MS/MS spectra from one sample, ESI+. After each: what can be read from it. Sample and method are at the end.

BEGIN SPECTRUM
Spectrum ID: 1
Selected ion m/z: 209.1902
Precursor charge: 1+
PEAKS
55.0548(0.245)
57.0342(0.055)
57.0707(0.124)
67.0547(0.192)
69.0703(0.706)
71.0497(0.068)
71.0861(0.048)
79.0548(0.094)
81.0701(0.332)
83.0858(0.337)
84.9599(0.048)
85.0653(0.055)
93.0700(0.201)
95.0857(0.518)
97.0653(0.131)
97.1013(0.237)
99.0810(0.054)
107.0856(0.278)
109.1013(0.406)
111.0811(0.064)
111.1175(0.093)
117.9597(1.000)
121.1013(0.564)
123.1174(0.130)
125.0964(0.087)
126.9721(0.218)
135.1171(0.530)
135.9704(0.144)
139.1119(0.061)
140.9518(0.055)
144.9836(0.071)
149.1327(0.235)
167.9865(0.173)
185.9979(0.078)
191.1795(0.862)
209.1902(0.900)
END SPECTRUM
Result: The ion is C14H25O+. Estimated probability 1.00. Retention 624 s.
Assigned peaks: m/z 209.1902 precursor | m/z 191.1795 C14H23+ loss of H2O | m/z 149.1327 C11H17+ loss of C3H8O | m/z 139.1119 C9H15O+ loss of C5H10 | m/z 135.1171 C10H15+ loss of C4H10O | m/z 125.0964 C8H13O+ loss of C6H12 | m/z 123.1174 C9H15+ loss of C5H10O | m/z 121.1013 C9H13+ loss of C5H12O | m/z 111.1175 C8H15+ loss of C6H10O | m/z 111.0811 C7H11O+ loss of C7H14 | m/z 109.1013 C8H13+ | m/z 107.0856 C8H11+ | m/z 99.0810 C6H11O+ | m/z 97.1013 C7H13+ | m/z 97.0653 C6H9O+ | m/z 95.0857 C7H11+ | m/z 93.0700 C7H9+ | m/z 85.0653 C5H9O+ | m/z 83.0858 C6H11+ | m/z 81.0701 C6H9+ | m/z 79.0548 C6H7+ | m/z 71.0861 C5H11+ | m/z 71.0497 C4H7O+ | m/z 69.0703 C5H9+ | m/z 67.0547 C5H7+ | m/z 57.0707 C4H9+ | m/z 57.0342 C3H5O+ | m/z 55.0548 C4H7+

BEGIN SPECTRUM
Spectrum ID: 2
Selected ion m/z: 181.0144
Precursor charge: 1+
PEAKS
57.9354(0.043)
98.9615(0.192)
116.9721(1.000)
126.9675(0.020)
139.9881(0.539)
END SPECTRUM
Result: Reads as inorganic or metal-containing ion. Estimated probability 0.80. Retention 618 s.

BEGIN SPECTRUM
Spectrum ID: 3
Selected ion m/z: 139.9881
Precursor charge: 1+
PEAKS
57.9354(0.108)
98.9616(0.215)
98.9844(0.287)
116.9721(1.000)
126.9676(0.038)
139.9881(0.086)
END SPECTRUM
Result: Reads as inorganic or metal-containing ion. Estimated probability 0.80. Retention 630 s.

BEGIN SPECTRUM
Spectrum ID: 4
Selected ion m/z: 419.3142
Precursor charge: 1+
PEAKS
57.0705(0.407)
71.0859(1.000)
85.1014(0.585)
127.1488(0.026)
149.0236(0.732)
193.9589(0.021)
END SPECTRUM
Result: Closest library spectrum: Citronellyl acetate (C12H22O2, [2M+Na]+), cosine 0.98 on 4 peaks; too weak to name it. Formula candidates: C26H43O4+, score 0.50. Under C26H43O4+: assigned ions: 149.0236 C8H5O3+, 85.1014 C6H13+, 71.0859 C5H11+, 57.0705 C4H9+. Retention 626 s.

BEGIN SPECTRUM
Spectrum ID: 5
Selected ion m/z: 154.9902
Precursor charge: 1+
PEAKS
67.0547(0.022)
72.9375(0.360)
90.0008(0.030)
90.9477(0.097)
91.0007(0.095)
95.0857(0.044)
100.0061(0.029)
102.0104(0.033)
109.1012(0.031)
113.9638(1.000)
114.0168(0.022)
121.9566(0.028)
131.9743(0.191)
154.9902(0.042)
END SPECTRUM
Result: Reads as inorganic or metal-containing ion. Estimated probability 0.80. Retention 617 s.

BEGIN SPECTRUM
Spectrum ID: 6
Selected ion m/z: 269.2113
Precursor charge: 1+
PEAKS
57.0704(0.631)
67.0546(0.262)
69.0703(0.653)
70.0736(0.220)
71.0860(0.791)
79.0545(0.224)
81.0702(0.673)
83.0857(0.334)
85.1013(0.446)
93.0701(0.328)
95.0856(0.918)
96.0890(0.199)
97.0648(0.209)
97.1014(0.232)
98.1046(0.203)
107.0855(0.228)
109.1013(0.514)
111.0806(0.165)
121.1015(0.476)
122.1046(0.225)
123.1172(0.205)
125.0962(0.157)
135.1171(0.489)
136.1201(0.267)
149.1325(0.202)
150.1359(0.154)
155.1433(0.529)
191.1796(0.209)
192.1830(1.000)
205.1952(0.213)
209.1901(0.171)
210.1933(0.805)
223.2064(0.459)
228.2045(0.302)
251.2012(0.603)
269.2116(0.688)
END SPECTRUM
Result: The ion is C16H29O3+. Estimated probability 0.98. Retention 637 s.
Ranked candidates for C16H30O4 [M+H-H2O]+: 0.13 CCCCCCCCCC(=O)CCCC(O)CC(=O)O (in silico) | 0.87 not listed
Assigned peaks: m/z 269.2116 precursor | m/z 251.2012 C16H27O2+ loss of H2O | m/z 223.2064 C15H27O+ loss of CH2O2 | m/z 209.1901 C14H25O+ loss of C2H4O2 | m/z 205.1952 C15H25+ loss of CH2O2 + H2O | m/z 191.1796 C14H23+ loss of C2H6O3 | m/z 155.1433 C10H19O+ | m/z 149.1325 C11H17+ | m/z 135.1171 C10H15+ | m/z 125.0962 C8H13O+ | m/z 123.1172 C9H15+ | m/z 121.1015 C9H13+ | m/z 111.0806 C7H11O+ | m/z 109.1013 C8H13+ | m/z 107.0855 C8H11+ | m/z 97.1014 C7H13+ | m/z 97.0648 C6H9O+ | m/z 95.0856 C7H11+ | m/z 93.0701 C7H9+ | m/z 85.1013 C6H13+ | m/z 83.0857 C6H11+ | m/z 81.0702 C6H9+ | m/z 79.0545 C6H7+ | m/z 71.0860 C5H11+ | m/z 69.0703 C5H9+ | m/z 67.0546 C5H7+ | m/z 57.0704 C4H9+

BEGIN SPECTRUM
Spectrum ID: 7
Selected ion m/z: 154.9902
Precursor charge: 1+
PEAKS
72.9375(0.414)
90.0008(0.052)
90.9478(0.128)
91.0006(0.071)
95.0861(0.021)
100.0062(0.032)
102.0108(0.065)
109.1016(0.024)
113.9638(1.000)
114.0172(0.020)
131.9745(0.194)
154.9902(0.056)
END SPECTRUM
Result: Reads as inorganic or metal-containing ion. Estimated probability 0.80. Retention 628 s.

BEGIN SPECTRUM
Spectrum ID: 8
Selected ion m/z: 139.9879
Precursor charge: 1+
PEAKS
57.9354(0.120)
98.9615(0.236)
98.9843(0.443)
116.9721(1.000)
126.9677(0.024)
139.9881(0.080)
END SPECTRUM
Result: Reads as inorganic or metal-containing ion. Estimated probability 0.80. Retention 618 s.

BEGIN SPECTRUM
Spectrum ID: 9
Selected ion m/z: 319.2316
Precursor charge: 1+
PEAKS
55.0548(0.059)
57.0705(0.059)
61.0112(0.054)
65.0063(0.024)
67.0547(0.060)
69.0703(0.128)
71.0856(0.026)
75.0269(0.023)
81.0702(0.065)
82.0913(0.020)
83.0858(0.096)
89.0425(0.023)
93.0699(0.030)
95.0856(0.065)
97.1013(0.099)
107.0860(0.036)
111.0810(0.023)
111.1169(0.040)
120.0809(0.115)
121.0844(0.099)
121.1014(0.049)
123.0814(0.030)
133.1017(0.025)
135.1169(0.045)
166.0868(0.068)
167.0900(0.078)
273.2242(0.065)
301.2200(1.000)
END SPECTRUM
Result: Small ions: 97.1013 C7H13+, 95.0856 C7H11+, 83.0858 C6H11+, 81.0702 C6H9+, 69.0703 C5H9+, 67.0547 C5H7+, 57.0705 C4H9+, 55.0548 C4H7+. Retention 636 s.

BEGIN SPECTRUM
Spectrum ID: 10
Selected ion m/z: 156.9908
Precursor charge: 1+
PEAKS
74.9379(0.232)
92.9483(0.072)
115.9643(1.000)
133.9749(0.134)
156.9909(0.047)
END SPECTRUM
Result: Reads as inorganic or metal-containing ion. Estimated probability 0.80. Retention 645 s.

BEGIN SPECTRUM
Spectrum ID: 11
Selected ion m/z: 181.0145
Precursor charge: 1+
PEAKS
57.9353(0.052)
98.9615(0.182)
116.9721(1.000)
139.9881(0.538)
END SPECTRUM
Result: Reads as inorganic or metal-containing ion. Estimated probability 0.80. Retention 636 s.

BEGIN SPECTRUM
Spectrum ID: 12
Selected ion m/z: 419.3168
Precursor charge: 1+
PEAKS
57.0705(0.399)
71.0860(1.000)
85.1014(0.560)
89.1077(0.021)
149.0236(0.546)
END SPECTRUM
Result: Formula candidates: C26H43O4+, score 0.61. If right, neutral C26H42O4, [M+H]+. Under C26H43O4+: fragment formulas: 149.0236 C8H5O3+, 85.1014 C6H13+, 71.0860 C5H11+, 57.0705 C4H9+. Retention 626 s.

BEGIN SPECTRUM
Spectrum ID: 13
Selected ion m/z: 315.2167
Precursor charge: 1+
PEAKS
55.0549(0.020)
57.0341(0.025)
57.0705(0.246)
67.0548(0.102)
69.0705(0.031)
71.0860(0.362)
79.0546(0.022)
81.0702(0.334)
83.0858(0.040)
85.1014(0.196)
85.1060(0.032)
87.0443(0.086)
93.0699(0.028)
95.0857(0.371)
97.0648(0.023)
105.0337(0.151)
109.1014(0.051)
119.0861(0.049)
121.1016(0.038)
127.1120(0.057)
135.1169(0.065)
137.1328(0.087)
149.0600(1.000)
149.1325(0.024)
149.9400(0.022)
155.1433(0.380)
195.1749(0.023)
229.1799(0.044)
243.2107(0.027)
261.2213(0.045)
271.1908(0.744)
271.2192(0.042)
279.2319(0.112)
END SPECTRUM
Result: Best ion formula, uncertain: C17H31O5+. Estimated probability 0.85. Retention 637 s.
Assigned peaks: m/z 271.1908 C15H27O4+ loss of C2H4O | m/z 229.1799 C13H25O3+ loss of C4H6O2 | m/z 155.1433 C10H19O+ | m/z 149.0600 C9H9O2+ | m/z 137.1328 C10H17+ | m/z 135.1169 C10H15+ | m/z 127.1120 C8H15O+ | m/z 119.0861 C9H11+ | m/z 109.1014 C8H13+ | m/z 105.0337 C7H5O+ | m/z 95.0857 C7H11+ | m/z 87.0443 C4H7O2+ | m/z 85.1014 C6H13+ | m/z 81.0702 C6H9+ | m/z 71.0860 C5H11+ | m/z 67.0548 C5H7+ | m/z 57.0705 C4H9+

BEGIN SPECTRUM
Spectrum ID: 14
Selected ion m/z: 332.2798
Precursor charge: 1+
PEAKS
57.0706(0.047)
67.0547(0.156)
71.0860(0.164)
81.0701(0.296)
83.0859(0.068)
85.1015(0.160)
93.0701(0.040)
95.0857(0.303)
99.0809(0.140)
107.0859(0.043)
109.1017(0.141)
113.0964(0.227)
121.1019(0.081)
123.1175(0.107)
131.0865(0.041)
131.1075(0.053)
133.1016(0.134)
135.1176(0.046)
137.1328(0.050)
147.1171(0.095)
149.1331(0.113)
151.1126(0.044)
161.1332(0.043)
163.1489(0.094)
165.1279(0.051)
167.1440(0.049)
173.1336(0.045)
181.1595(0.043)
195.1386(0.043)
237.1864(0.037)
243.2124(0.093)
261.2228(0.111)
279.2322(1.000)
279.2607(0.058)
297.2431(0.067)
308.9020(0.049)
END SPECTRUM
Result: Likely formula C18H34O4 ([M+NH4]+, ion C18H38NO4+). Estimated probability 0.97. Retention 621 s.
Assigned peaks: m/z 297.2431 C18H33O3+ loss of H2O + NH3 | m/z 279.2322 C18H31O2+ loss of 2 H2O + NH3 | m/z 181.1595 C12H21O+ | m/z 173.1336 C13H17+ | m/z 167.1440 C11H19O+ | m/z 165.1279 C11H17O+ | m/z 163.1489 C12H19+ | m/z 161.1332 C12H17+ | m/z 151.1126 C10H15O+ | m/z 149.1331 C11H17+ | m/z 147.1171 C11H15+ | m/z 137.1328 C10H17+ | m/z 135.1176 C10H15+ | m/z 133.1016 C10H13+ | m/z 131.1075 C7H15O2+ | m/z 131.0865 C10H11+ | m/z 123.1175 C9H15+ | m/z 121.1019 C9H13+ | m/z 113.0964 C7H13O+ | m/z 109.1017 C8H13+ | m/z 107.0859 C8H11+ | m/z 99.0809 C6H11O+ | m/z 95.0857 C7H11+ | m/z 93.0701 C7H9+ | m/z 85.1015 C6H13+ | m/z 83.0859 C6H11+ | m/z 81.0701 C6H9+ | m/z 71.0860 C5H11+ | m/z 67.0547 C5H7+ | m/z 57.0706 C4H9+

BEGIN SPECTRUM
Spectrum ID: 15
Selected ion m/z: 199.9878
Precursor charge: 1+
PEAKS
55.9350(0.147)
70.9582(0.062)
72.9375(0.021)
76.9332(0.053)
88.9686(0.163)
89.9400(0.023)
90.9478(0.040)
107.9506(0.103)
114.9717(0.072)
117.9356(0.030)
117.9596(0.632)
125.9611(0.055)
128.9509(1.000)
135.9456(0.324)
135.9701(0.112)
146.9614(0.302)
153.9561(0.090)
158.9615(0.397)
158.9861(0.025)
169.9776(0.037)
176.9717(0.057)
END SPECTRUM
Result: Reads as inorganic or metal-containing ion. Estimated probability 0.80. Retention 613 s.

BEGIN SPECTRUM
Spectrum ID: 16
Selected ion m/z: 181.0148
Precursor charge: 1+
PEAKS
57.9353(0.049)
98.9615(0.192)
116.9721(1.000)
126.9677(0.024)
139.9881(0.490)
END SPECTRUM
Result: Reads as inorganic or metal-containing ion. Estimated probability 0.80. Retention 631 s.

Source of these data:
Acquired on: Q Exactive
Material: Cheese
Method: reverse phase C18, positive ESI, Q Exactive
Extract: methanol-water 1:1
Dataset: Burger ingredients common human diet
